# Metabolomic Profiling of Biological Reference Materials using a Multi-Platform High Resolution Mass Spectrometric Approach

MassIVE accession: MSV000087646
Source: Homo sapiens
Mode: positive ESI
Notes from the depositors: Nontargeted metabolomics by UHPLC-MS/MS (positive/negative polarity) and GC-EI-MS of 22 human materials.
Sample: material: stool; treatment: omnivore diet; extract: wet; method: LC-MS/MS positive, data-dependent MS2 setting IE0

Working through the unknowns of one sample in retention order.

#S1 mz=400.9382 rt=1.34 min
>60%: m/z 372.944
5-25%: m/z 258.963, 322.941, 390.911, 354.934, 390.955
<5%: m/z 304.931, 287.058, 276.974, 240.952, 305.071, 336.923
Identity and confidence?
Likely inorganic or metal-containing ion.

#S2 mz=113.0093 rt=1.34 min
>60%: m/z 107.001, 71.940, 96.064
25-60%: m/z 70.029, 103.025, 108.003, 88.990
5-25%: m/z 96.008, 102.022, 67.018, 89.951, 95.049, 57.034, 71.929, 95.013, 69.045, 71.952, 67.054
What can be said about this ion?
By mass alone: 96.008 C4H2NO2+, 67.018 C4H3O+. Formula: undetermined. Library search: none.

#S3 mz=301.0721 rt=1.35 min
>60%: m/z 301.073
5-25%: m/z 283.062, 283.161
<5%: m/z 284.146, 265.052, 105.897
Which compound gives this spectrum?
Losses from the precursor: H2O to 283.062, 2 H2O to 265.052. Formula: undetermined. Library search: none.

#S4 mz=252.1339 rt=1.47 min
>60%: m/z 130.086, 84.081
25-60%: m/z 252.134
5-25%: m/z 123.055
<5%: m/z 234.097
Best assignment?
Ranked ion formulas (unconfirmed): C12H18N3O3+ (score 0.89, explains 89%). The first would be C12H17N3O3 as [M+H]+. If C12H18N3O3+: fragment formulas: 130.086 C6H12NO2+, 123.055 C6H7N2O+, 84.081 C5H10N+. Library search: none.

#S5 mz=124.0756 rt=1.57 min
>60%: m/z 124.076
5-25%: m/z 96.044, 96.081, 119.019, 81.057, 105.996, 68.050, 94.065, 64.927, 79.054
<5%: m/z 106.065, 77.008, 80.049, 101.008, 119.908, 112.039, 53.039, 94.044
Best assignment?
C7H10NO+; most likely C7H9NO as [M+H]+. No structure assigned.
Peak formulas, by exact mass: 124.076 precursor; 106.065 C7H8N+ (loss of H2O); 96.081 C6H10N+ (loss of CO); 96.044 C5H6NO+ (loss of C2H4); 94.065 C6H8N+ (loss of CH2O); 80.049 C5H6N+ (loss of C2H4O); 79.054 C6H7+ (loss of CH3NO); 68.050 C4H6N+ (loss of C3H4O); 53.039 C4H5+ (loss of C3H5NO)
Chance of each structure for C7H9NO [M+H]+: 1-Ethyl-1H-pyrrole-2-carbaldehyde, CCn1cccc1C=O (36%); 5-methyl-1,3-dihydroazepin-2-one, CC1=CCC(=O)NC=C1 (25%); 4-Ethyl-1H-pyrrole-2-carbaldehyde, CCc1c[nH]c(C=O)c1 (5%); 2,6-dimethyl-1H-pyridin-4-one, Cc1cc(=O)cc(C)[nH]1 (3%); something else (31%)

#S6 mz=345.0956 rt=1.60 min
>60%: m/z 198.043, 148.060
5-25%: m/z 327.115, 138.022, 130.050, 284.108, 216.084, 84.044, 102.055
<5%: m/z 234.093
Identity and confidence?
By mass alone: 148.060 C5H10NO4+, 130.050 C5H8NO3+, 102.055 C4H8NO2+, 84.044 C4H6NO+. Ranked ion formulas (unconfirmed): C10H21N2O9S+ (score 0.15, explains 65%); C12H18N4O6P+ (score 0.09, explains 65%). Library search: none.

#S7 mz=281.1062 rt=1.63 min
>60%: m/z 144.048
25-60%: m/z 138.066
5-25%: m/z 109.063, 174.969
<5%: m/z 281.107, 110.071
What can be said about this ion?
Ranked ion formulas (unconfirmed): C12H17N4O2S+ (score 0.89, explains 72%). The first would be C12H16N4O2S as [M+H]+. If C12H17N4O2S+: fragment formulas: 144.048 C6H10NOS+, 138.066 C6H8N3O+. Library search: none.

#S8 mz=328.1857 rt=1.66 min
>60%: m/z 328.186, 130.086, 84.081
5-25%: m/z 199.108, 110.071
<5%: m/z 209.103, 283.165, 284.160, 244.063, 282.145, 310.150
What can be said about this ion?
Ion formula probably C15H26N3O5+.
Peak formulas, by exact mass: 328.186 precursor; 283.165 C14H23N2O4+ (loss of CH3NO); 199.108 C9H15N2O3+; 130.086 C6H12NO2+; 110.071 C5H8N3+; 84.081 C5H10N+
